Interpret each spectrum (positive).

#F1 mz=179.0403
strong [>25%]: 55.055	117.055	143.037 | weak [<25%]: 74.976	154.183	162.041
Not annotated. Retention time: 649 s. Collision energy 35.

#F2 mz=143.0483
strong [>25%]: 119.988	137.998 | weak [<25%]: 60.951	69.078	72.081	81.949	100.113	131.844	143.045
Tentative composition C2H11N2O3S+. This ion alone may not settle the call. Much of the strong signal is not assigned to this ion. The spectrum may be mixed. Retention time: 650 s. Collision energy 35.

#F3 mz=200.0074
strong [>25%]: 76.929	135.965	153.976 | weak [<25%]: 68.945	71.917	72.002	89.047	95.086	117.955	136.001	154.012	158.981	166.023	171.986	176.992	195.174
Reads as inorganic or metal-containing ion. Estimated probability 0.80. Retention time: 651 s. Collision energy 35.

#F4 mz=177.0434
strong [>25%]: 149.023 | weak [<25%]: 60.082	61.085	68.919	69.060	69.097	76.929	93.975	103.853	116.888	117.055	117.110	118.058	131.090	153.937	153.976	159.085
Fragments with one fitting formula: 149.023 C8H5O3+. Retention time: 651 s. Collision energy 35.

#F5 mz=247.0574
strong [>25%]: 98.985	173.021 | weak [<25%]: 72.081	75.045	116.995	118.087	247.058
Likely glycero-3-phospho-(1'-glycerol), O=P(O)(OCC(O)CO)OCC(O)CO (C6H15O8P, [M+H]+). Estimated probability 0.72. Retention time: 653 s. Collision energy 35.
Annotated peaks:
247.058 C6H16O8P+ precursor
173.021 C3H10O6P+ loss of C3H6O2
98.985 H4O4P+
75.045 C3H7O2+
Structure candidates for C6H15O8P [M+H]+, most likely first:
glycero-3-phospho-(1'-glycerol), O=P(O)(OCC(O)CO)OCC(O)CO: 72%
O=P(O)(OCC(O)CO)OC(CO)CO: 4%
other: 24%

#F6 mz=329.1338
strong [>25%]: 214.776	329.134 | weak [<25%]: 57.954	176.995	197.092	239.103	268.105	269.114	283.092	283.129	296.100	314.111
The ion is C14H21N2O7+. A better scan would help confirm this. Retention time: 655 s. Collision energy 35.

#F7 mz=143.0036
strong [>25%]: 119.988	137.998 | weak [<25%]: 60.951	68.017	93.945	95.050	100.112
Unassigned. The spectrum may be mixed. Retention time: 659 s. Collision energy 35.

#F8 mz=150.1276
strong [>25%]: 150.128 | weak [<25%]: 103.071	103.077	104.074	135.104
Tentative composition C10H16N+. Retention time: 660 s. Collision energy 35.

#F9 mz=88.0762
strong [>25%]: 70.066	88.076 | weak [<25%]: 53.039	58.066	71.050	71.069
Mass differences fit H2O to 70.066. Fragments with one fitting formula: 71.050 C4H7O+. Retention time: 662 s. Collision energy 35.

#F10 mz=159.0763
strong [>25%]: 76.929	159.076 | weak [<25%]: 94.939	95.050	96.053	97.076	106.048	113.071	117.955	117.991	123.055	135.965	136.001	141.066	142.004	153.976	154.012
Tentative composition C6H11N2O3+. Retention time: 666 s. Collision energy 35.

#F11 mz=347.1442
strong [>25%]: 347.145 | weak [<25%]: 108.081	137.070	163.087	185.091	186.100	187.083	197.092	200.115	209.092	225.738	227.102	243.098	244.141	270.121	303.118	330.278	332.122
Likely Porphyra-334, COC1=C(NC(C(=O)O)C(C)O)CC(O)(CO)CC1=NCC(=O)O (C14H22N2O8, [M+H]+). Class: Carboxylic acids and derivatives. Estimated probability 0.75. Retention time: 668 s. Collision energy 35.
Annotated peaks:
347.145 C14H23N2O8+ precursor
303.118 C12H19N2O7+ loss of C2H4O
243.098 C10H15N2O5+
227.102 C10H15N2O4+
209.092 C10H13N2O3+
163.087 C9H11N2O+
137.070 C7H9N2O+
108.081 C7H10N+
Structure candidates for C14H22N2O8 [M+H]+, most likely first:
Porphyra-334, COC1=C(NC(C(=O)O)C(C)O)CC(O)(CO)CC1=NCC(=O)O: 75%
other: 25%

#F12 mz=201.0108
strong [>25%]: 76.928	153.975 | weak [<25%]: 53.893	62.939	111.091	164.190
Reads as inorganic or metal-containing ion. Estimated probability 0.65. The spectrum may be mixed. Retention time: 669 s. Collision energy 35.

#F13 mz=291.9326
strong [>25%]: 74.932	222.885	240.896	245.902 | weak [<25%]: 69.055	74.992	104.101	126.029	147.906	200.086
Reads as inorganic or metal-containing ion. Estimated probability 0.65. Retention time: 671 s. Collision energy 35.

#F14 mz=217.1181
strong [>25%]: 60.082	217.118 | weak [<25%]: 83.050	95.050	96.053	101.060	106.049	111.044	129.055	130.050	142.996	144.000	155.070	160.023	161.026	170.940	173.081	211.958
Tentative composition C9H17N2O4+. Estimated probability 0.51. The spectrum may be mixed. Retention time: 675 s. Collision energy 35.
Annotated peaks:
217.118 C9H17N2O4+ precursor
173.081 C8H13O4+ loss of CH4N2
155.070 C8H11O3+ loss of CH6N2O
130.050 C5H8NO3+ loss of C4H9NO
129.055 C6H9O3+ loss of C3H8N2O
111.044 C6H7O2+
101.060 C5H9O2+
95.050 C6H7O+
83.050 C5H7O+
60.082 C3H10N+

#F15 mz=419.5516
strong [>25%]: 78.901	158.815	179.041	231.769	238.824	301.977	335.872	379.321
Reads as inorganic or metal-containing ion. Estimated probability 0.65. Retention time: 676 s. Collision energy 35.

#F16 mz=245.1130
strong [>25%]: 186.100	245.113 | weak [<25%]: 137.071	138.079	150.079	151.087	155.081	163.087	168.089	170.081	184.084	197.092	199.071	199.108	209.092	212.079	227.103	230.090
Likely Palythine, COC1=C(NCC(=O)O)CC(O)(CO)CC1=N (C10H16N2O5, [M+H]+). Class: Carboxylic acids and derivatives. Estimated probability 0.79. Retention time: 678 s. Collision energy 35.
Annotated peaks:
245.113 C10H17N2O5+ precursor
230.090 C9H14N2O5+•
227.103 C10H15N2O4+ loss of H2O
209.092 C10H13N2O3+ loss of 2 H2O
199.108 C9H15N2O3+ loss of CH2O2
197.092 C9H13N2O3+ loss of CH4O2
151.087 C8H11N2O+ loss of C2H6O4
137.071 C7H9N2O+
Structure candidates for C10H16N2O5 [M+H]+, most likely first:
Palythine, COC1=C(NCC(=O)O)CC(O)(CO)CC1=N: 79%
other: 21%

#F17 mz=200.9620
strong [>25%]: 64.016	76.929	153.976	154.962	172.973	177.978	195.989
Reads as inorganic or metal-containing ion. Estimated probability 0.80. Retention time: 679 s. Collision energy 35.

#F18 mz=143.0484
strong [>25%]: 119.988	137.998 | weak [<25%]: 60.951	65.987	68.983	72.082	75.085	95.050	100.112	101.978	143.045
The ion is C2H11N2O3S+. This ion alone may not settle the call. Much of the strong signal is not assigned to this ion. The spectrum may be mixed. Retention time: 680 s. Collision energy 35.

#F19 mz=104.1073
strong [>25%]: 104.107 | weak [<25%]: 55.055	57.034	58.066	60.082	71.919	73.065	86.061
[M]+ of C5H14NO; a weak lead is Choline, C[N+](C)(C)CCO or something close to it. Class: Organonitrogen compounds. Estimated probability 0.59. Retention time: 680 s. Collision energy 35.
Annotated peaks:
104.107 C5H14NO+ precursor
73.065 C4H9O+ loss of CH5N
60.082 C3H10N+ loss of C2H4O
58.066 C3H8N+ loss of C2H6O
57.034 C3H5O+ loss of C2H9N
55.055 C4H7+ loss of CH7NO
Structure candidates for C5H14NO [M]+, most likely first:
Choline, C[N+](C)(C)CCO: 44%
other: 56%

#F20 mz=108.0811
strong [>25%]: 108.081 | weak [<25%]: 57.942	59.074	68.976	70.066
Tentative composition C7H10N+. A better scan would help confirm this. Estimated probability 0.79. Retention time: 680 s. Collision energy 35.
Annotated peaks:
108.081 C7H10N+ precursor
70.066 C4H8N+ loss of C3H2
Structure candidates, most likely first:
1-azabicyclo[3.2.1]octa-2,5-diene, C1=CN2CC=C(C1)C2 as [M+H]+: 20%
2-Ethyl-4,5-dimethyloxazole, CCc1nc(C)c(C)o1 as [M+H-H2O]+: 5%
other: 75%

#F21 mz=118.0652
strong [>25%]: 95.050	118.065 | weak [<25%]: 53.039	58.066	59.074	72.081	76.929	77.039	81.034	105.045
Tentative composition C8H8N+. Retention time: 682 s. Collision energy 35.

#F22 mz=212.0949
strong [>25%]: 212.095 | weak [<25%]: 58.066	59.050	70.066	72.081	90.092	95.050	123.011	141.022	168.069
The ion is C7H18NO4S+. Estimated probability 1.00. Retention time: 683 s. Collision energy 35.
Annotated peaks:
212.095 C7H18NO4S+ precursor
168.069 C5H14NO3S+ loss of C2H4O
141.022 C3H9O4S+ loss of C4H9N
123.011 C3H7O3S+ loss of C4H11NO
95.050 C6H7O+
90.092 C4H12NO+
72.081 C4H10N+
70.066 C4H8N+
59.050 C3H7O+
58.066 C3H8N+
Structure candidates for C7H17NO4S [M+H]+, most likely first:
C[N+](C)(CCO)CCCS(=O)(=O)[O-]: 30%
other: 70%

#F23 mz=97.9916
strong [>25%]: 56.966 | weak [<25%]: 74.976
Reads as inorganic or metal-containing ion. Estimated probability 0.80. Retention time: 684 s. Collision energy 35.

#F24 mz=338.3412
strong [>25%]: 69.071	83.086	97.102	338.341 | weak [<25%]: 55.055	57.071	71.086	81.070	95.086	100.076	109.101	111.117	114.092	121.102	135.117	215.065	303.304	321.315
Likely the lipid FA 22:1 amide (C22H43NO, [M+H]+). Estimated probability 0.85. Retention time: 684 s. Collision energy 35.
Annotated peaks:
338.341 C22H44NO+ precursor
321.315 C22H41O+ loss of NH3
135.117 C10H15+
121.102 C9H13+
114.092 C6H12NO+
111.117 C8H15+
109.101 C8H13+
100.076 C5H10NO+
97.102 C7H13+
95.086 C7H11+
83.086 C6H11+
81.070 C6H9+
71.086 C5H11+
69.071 C5H9+
57.071 C4H9+
55.055 C4H7+

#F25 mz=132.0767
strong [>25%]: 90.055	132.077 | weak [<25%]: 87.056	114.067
Likely Creatine, CN(CC(=O)O)C(=N)N (C4H9N3O2, [M+H]+). Class: Carboxylic acids and derivatives. Estimated probability 0.85. Retention time: 685 s. Collision energy 35.
Annotated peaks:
132.077 C4H10N3O2+ precursor
90.055 C3H8NO2+ loss of CH2N2
Structure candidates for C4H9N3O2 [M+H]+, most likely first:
Creatine, CN(CC(=O)O)C(=N)N: 85%
other: 15%

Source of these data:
Acquired on: Q Exactive
Preparation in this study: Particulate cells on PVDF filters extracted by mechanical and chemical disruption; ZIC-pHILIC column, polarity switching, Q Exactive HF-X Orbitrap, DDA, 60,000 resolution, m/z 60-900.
Run details: latitude and longitude as deposited: 48.15 N, 123.01 W; time: 6 hours; setting: Puget Sound seawater, 8 m depth, summer; material: marine particulate matter on filter; treatment: 13C7,15N-labelled homarine; dose: 90 nM; method: HILIC positive mode DDA
Title: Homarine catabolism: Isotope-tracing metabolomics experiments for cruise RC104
